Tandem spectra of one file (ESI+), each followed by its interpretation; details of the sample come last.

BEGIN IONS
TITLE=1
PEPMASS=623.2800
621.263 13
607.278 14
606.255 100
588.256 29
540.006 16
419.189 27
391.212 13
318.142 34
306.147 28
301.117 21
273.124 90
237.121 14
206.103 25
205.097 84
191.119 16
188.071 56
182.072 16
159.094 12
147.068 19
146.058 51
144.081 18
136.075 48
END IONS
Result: Ion formula probably C31H39N6O8+. A better scan would help confirm this. It comes off at 2.7 min.
Assigned peaks: 606.255 C31H36N5O8+ (NH3 lost); 419.189 C15H27N6O8+; 391.212 C23H27N4O2+; 306.147 C20H20NO2+; 301.117 C16H17N2O4+; 273.124 C18H15N3+•; 205.097 C11H13N2O2+; 188.071 C11H10NO2+; 182.072 C13H10O+•; 147.068 C9H9NO+•; 144.081 C10H10N+; 136.075 C8H10NO+

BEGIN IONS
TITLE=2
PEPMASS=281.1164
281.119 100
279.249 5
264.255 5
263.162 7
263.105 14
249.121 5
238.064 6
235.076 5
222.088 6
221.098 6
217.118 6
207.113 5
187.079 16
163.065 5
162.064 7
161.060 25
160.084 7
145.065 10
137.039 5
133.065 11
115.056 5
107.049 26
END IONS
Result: Neutral losses: H2O to 263.105. Low-mass fragments fit 107.049 C7H7O+. No confident formula. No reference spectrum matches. It comes off at 2.8 min.

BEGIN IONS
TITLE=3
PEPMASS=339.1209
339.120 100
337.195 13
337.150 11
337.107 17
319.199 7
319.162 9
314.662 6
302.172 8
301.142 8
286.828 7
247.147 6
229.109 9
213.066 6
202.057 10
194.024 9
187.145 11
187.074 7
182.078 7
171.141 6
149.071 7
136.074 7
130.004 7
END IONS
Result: Ion formula probably C18H20NaO5+. This ion alone may not settle the call. It comes off at 2.8 min.

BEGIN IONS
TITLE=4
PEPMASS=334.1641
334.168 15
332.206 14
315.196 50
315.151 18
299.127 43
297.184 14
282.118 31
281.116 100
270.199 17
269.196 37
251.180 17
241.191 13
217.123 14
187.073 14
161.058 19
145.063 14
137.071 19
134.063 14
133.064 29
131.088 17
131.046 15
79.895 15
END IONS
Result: The ion is C18H24NO5+. Some main peaks are unassigned, so the spectrum may be mixed. It comes off at 2.8 min.

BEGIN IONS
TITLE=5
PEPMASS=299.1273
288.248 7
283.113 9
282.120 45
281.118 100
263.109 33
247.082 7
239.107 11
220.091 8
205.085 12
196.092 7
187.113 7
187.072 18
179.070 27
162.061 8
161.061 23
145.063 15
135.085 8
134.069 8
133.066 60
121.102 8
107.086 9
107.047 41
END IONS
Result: The ion is C18H19O4+. This ion alone may not settle the call. It comes off at 2.8 min.

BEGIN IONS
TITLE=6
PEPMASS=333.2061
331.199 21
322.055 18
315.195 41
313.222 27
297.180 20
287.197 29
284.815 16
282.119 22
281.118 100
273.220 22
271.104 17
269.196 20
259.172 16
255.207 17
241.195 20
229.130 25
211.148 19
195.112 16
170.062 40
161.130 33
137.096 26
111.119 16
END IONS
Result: Ion formula probably C20H29O4+. Some main peaks are unassigned, so the spectrum may be mixed. It comes off at 2.8 min.

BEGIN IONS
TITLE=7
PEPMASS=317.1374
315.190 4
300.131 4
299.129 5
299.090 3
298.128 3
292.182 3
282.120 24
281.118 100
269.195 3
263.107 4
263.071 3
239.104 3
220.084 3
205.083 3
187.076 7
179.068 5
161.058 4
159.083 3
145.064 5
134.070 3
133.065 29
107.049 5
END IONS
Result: Ion formula probably C18H21O5+. A better scan would help confirm this. It comes off at 2.8 min.
Assigned peaks: 281.118 C18H17O3+ (2 H2O lost); 263.107 C18H15O2+ (3 H2O lost); 145.064 C10H9O+; 133.065 C9H9O+; 107.049 C7H7O+

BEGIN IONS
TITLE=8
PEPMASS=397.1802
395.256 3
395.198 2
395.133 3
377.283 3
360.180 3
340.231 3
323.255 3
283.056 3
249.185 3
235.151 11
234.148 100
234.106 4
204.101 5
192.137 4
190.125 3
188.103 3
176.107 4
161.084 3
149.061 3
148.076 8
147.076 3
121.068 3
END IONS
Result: Ion formula probably C19H29N2O5S+. Class: Carboxylic acids and derivatives. It comes off at 2.9 min.
Assigned peaks: 234.148 C14H20NO2+; 204.101 C12H14NO2+; 148.076 C9H10NO+

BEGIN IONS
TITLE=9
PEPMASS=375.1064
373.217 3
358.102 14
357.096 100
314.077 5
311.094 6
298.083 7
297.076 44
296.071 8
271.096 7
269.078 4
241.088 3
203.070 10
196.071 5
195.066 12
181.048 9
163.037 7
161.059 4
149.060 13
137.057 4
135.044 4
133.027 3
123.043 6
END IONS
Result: Likely formula C19H18O8 ([M+H]+, ion C19H19O8+). It comes off at 2.9 min.
Assigned peaks: 357.096 C19H17O7+ (H2O lost); 297.076 C17H13O5+ (C2H6O3 lost); 271.096 C16H15O4+; 203.070 C12H11O3+; 181.048 C9H9O4+; 149.060 C9H9O2+; 123.043 C7H7O2+

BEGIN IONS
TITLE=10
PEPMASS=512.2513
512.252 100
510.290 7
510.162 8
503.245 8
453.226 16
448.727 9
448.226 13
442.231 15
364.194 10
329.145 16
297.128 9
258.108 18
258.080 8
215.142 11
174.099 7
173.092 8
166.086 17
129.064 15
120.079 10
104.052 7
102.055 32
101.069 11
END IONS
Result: Low-mass fragments fit 173.092 C7H13N2O3+, 166.086 C9H12NO2+, 102.055 C4H8NO2+. No confident formula. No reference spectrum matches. It comes off at 2.9 min.

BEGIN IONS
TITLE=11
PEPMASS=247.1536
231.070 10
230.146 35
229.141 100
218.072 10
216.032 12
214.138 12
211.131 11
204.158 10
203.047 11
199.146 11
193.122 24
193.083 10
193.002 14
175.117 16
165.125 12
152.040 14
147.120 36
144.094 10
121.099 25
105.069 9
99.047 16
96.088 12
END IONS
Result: Ion formula probably C12H23O5+. Some main peaks are unassigned, so the spectrum may be mixed. It comes off at 3.0 min.

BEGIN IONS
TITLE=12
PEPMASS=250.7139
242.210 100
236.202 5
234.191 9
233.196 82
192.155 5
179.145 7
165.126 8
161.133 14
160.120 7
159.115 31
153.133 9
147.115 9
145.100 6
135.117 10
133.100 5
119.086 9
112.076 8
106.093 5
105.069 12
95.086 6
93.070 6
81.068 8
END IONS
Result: No confident formula. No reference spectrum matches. It comes off at 3.0 min.

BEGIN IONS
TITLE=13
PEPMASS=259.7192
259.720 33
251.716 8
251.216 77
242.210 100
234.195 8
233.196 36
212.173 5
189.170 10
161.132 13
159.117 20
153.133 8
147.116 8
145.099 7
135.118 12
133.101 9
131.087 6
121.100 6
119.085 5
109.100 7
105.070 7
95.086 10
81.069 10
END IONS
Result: No confident formula. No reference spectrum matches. It comes off at 3.0 min.

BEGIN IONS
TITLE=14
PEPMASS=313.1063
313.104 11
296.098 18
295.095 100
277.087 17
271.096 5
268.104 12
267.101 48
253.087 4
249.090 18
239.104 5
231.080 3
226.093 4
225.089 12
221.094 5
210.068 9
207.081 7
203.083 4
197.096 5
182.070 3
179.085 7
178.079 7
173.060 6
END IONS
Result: Likely formula C18H16O5 ([M+H]+, ion C18H17O5+). A better scan would help confirm this. It comes off at 3.0 min.
Assigned peaks: 295.095 C18H15O4+ (H2O lost); 271.096 C16H15O4+ (C2H2O lost); 267.101 C17H15O3+ (CH2O2 lost); 249.090 C17H13O2+ (CH2O2 + H2O lost); 197.096 C14H13O+; 179.085 C14H11+

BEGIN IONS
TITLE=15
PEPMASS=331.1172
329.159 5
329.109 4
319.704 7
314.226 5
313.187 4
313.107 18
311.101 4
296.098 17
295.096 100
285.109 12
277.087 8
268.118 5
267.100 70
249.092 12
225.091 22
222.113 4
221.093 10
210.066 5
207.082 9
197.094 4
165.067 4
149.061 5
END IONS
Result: Ion formula probably C18H19O6+. This ion alone may not settle the call. It comes off at 3.0 min.
Assigned peaks: 313.107 C18H17O5+ (H2O lost); 295.096 C18H15O4+ (2 H2O lost); 225.091 C15H13O2+

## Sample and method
Organism: Mus musculus
Instrument: Bruker impact HD (Q-TOF)
Sample metadata: material: feces; time: embryonic day 17.5
Dataset: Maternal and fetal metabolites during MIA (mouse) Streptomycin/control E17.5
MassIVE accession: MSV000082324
